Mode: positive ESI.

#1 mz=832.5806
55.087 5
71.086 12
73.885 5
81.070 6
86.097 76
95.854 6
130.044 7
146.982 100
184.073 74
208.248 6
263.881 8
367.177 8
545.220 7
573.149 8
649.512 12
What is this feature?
Tentative composition C48H83NO8P+. A better scan would help confirm this. RT 7.5 min.
Fragment ions: 71.086: C5H11+; 81.070: C6H9+; 86.097: C5H12N+; 184.073: C5H15NO4P+

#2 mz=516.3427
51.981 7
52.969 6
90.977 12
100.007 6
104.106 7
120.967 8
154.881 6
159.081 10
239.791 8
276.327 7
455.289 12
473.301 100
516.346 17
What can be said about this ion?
A weak lead: LPE O-20:1, C25H52NO6P, [M+Na]+. A better scan would help confirm this. RT 7.1 min.
Fragment ions: 104.106: C5H14NO+; 159.081: C11H11O+; 455.289: C23H45NaO5P+; 473.301: C23H47NaO6P+; 516.346: precursor

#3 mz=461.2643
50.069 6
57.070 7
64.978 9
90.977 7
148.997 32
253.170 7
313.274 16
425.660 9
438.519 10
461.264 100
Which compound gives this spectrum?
Tentative composition C21H43NaO7P+. A better scan would help confirm this. RT 7.4 min.
Fragment ions: 57.070: C4H9+; 148.997: C2H7NaO4P+; 313.274: C19H37O3+; 461.264: precursor
Structure candidates for C21H43O7P [M+Na]+, most likely first: CCCCCCCCCCCCCCCC(=O)OCC(O)COP(=O)(O)OCC: 25%; CCCCCCCCCCCCCCCC(=O)OCC(O)COP(=O)(OC)OC: 5%; something else: 70%

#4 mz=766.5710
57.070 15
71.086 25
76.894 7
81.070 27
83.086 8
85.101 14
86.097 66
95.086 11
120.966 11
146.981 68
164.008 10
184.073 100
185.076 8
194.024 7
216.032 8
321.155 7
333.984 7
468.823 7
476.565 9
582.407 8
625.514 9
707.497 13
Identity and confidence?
Tentative composition C44H81NO7P+. RT 8.3 min.
Fragment ions: 57.070: C4H9+; 71.086: C5H11+; 81.070: C6H9+; 83.086: C6H11+; 85.101: C6H13+; 86.097: C5H12N+; 95.086: C7H11+; 184.073: C5H15NO4P+

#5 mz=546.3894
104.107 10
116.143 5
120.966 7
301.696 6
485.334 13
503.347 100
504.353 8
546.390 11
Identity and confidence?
Probably LPE O-22:0, C27H58NO6P, as [M+Na]+. RT 8.4 min.
Fragment ions: 104.107: C5H14NO+; 116.143: C7H18N+; 503.347: C25H53NaO6P+; 546.390: precursor

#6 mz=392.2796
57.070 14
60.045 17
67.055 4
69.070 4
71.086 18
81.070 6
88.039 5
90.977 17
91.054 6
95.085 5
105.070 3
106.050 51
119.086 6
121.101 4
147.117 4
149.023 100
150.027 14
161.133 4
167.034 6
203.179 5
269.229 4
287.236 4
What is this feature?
Probably FA 20:4 amide of serine, C23H37NO4, as [M+H]+. RT 6.8 min.
Fragment ions: 57.070: C4H9+; 60.045: C2H6NO+; 71.086: C5H11+; 81.070: C6H9+; 88.039: C3H6NO2+; 91.054: C7H7+; 95.085: C7H11+; 106.050: C3H8NO3+; 119.086: C9H11+; 147.117: C11H15+; 149.023: C8H5O3+; 167.034: C8H7O4+; 203.179: C15H23+; 287.236: C20H31O+

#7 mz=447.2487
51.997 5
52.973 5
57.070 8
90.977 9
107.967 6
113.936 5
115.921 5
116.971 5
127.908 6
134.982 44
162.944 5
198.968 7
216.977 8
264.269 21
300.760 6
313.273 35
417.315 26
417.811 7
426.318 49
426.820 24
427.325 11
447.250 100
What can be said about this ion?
Composition C20H41NaO7P+; not identified further. A better scan would help confirm this. RT 7.1 min.

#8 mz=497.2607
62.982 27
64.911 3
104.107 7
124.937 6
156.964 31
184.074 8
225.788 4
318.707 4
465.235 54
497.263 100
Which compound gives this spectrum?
Precursor loses CH4O to 465.235. By mass alone: 104.107 C5H14NO+. RT 8.3 min.

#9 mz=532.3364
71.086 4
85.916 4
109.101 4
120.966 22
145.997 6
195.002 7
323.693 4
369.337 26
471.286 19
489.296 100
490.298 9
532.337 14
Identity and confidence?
A weak lead: LPE 20:0, C25H52NO7P, [M+Na]+. RT 7.5 min.
Fragment ions: 109.101: C8H13+; 145.997: C2H6NNaO3P+; 195.002: C3H9NaO6P+; 369.337: C23H45O3+; 471.286: C23H45NaO6P+; 489.296: C23H47NaO7P+; 532.337: precursor

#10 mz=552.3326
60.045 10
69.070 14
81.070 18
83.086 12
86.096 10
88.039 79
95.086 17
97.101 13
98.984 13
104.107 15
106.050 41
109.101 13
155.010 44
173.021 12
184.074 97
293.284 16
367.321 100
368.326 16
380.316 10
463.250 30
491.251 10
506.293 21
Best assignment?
A weak lead: LPS 20:1, C26H50NO9P, [M+H]+. RT 7.0 min.
Fragment ions: 60.045: C2H6NO+; 69.070: C5H9+; 81.070: C6H9+; 83.086: C6H11+; 86.096: C5H12N+; 88.039: C3H6NO2+; 95.086: C7H11+; 97.101: C7H13+; 98.984: H4O4P+; 104.107: C5H14NO+; 106.050: C3H8NO3+; 109.101: C8H13+; 155.010: C3H8O5P+; 173.021: C3H10O6P+; 184.074: C5H15NO4P+; 293.284: C20H37O+; 367.321: C23H43O3+; 380.316: C23H42NO3+

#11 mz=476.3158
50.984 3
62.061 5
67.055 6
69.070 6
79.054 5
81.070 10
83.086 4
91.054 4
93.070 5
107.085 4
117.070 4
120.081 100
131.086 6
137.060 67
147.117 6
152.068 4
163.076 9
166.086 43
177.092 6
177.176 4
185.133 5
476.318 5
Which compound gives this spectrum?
A weak lead: FA 22:6 amide of phenylalanine, C31H41NO3, [M+H]+. RT 7.8 min.
Fragment ions: 62.061: C2H8NO+; 67.055: C5H7+; 69.070: C5H9+; 79.054: C6H7+; 81.070: C6H9+; 83.086: C6H11+; 91.054: C7H7+; 93.070: C7H9+; 107.085: C8H11+; 120.081: C8H10N+; 131.086: C10H11+; 137.060: C8H9O2+; 147.117: C11H15+; 163.076: C10H11O2+; 166.086: C9H12NO2+; 177.092: C11H13O2+; 185.133: C14H17+; 476.318: precursor

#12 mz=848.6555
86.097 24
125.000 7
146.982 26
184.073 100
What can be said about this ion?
C50H91NO7P+; most likely C50H90NO7P as [M+H]+. No structure assigned. A better scan would help confirm this. RT 8.2 min.
Fragment ions: 86.097: C5H12N+; 125.000: C2H6O4P+; 184.073: C5H15NO4P+

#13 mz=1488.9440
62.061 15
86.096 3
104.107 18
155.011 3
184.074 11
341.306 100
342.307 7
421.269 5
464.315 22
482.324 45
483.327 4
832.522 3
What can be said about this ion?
By mass alone: 104.107 C5H14NO+, 62.061 C2H8NO+. Possible markers: 104.107 (choline). RT 6.9 min.

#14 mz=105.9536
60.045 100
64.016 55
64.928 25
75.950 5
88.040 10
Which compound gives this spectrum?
Unknown. RT 8.4 min.

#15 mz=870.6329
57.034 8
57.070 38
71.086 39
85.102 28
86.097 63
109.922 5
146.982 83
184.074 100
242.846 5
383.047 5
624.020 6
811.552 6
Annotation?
Tentative composition C50H90NNaO7P+. Another ion of the same compound would help confirm this. RT 8.4 min.
Fragment ions: 57.034: C3H5O+; 57.070: C4H9+; 71.086: C5H11+; 85.102: C6H13+; 86.097: C5H12N+; 146.982: C2H5NaO4P+

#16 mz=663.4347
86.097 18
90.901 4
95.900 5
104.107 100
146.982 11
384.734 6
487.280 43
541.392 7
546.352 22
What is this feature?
Tentative composition C31H65N2NaO9P+. Another ion of the same compound would help confirm this. RT 6.9 min.
Fragment ions: 86.097: C5H12N+; 104.107: C5H14NO+; 146.982: C2H5NaO4P+; 546.352: C26H54NNaO7P+

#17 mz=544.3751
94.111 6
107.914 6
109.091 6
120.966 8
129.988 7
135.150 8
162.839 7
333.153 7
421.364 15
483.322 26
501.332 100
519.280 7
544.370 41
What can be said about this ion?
A weak lead: LPE O-22:1, C27H56NO6P, [M+Na]+. Another ion of the same compound would help confirm this. RT 7.8 min.
Fragment ions: 421.364: C25H50NaO3+; 483.322: C25H49NaO5P+; 501.332: C25H51NaO6P+; 544.370: precursor

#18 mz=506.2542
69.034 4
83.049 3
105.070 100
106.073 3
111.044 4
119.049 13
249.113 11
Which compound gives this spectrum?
Tentative composition C30H36NO6+. RT 7.5 min.
Fragment ions: 69.034: C4H5O+; 105.070: C8H9+; 119.049: C8H7O+; 249.113: C14H17O4+

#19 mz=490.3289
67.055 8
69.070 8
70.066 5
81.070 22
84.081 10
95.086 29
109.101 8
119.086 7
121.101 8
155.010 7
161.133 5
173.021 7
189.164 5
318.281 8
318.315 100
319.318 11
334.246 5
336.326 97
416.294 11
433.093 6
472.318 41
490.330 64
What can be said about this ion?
C25H49NO6P+; most likely C25H48NO6P as [M+H]+. No structure assigned. RT 6.7 min.
Fragment ions: 67.055: C5H7+; 69.070: C5H9+; 70.066: C4H8N+; 81.070: C6H9+; 84.081: C5H10N+; 95.086: C7H11+; 109.101: C8H13+; 119.086: C9H11+; 121.101: C9H13+; 155.010: C3H8O5P+; 161.133: C12H17+; 173.021: C3H10O6P+; 189.164: C14H21+; 318.281: C21H36NO+; 318.315: C22H40N+; 336.326: C22H42NO+; 416.294: C22H43NO4P+; 472.318: C25H47NO5P+; 490.330: precursor
Structure candidates for C25H48NO6P [M+H]+, most likely first: CCCCCC=CCC=CCC=CCCCCCCCNCCOP(=O)(O)OCC(O)CO (in silico): 6%; something else: 94%

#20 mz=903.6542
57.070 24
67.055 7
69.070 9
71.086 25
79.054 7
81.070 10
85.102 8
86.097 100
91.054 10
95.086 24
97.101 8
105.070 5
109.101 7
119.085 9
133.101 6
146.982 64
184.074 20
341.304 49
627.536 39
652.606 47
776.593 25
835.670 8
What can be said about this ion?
By mass alone: 133.101 C10H13+, 119.085 C9H11+, 109.101 C8H13+, 105.070 C8H9+, 97.101 C7H13+, 95.086 C7H11+, 91.054 C7H7+, 86.097 C5H12N+, 85.102 C6H13+, 81.070 C6H9+, 79.054 C6H7+, 71.086 C5H11+, 69.070 C5H9+, 67.055 C5H7+, 57.070 C4H9+. RT 7.9 min.

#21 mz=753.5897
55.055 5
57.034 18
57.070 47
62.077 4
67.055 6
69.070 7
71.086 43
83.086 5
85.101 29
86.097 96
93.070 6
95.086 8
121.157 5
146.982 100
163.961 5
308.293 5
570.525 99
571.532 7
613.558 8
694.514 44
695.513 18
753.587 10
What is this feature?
Probably SM 36:1;O2, C41H83N2O6P, as [M+Na]+. RT 7.9 min.
Fragment ions: 55.055: C4H7+; 57.034: C3H5O+; 57.070: C4H9+; 67.055: C5H7+; 69.070: C5H9+; 71.086: C5H11+; 83.086: C6H11+; 85.101: C6H13+; 86.097: C5H12N+; 93.070: C7H9+; 95.086: C7H11+; 146.982: C2H5NaO4P+; 308.293: C18H39NNaO+; 694.514: C38H74NNaO6P+; 695.513: C37H73N2NaO6P+; 753.587: precursor

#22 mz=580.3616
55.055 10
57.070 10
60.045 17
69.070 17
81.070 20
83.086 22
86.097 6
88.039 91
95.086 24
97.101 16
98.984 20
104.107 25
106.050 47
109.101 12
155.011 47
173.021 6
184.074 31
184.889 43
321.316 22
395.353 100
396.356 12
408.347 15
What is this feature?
A weak lead: LPS 22:1, C28H54NO9P, [M+H]+. RT 7.7 min.
Fragment ions: 55.055: C4H7+; 57.070: C4H9+; 60.045: C2H6NO+; 69.070: C5H9+; 81.070: C6H9+; 83.086: C6H11+; 86.097: C5H12N+; 88.039: C3H6NO2+; 95.086: C7H11+; 97.101: C7H13+; 98.984: H4O4P+; 104.107: C5H14NO+; 106.050: C3H8NO3+; 109.101: C8H13+; 155.011: C3H8O5P+; 173.021: C3H10O6P+; 184.074: C5H15NO4P+; 321.316: C22H41O+; 395.353: C25H47O3+; 408.347: C25H46NO3+
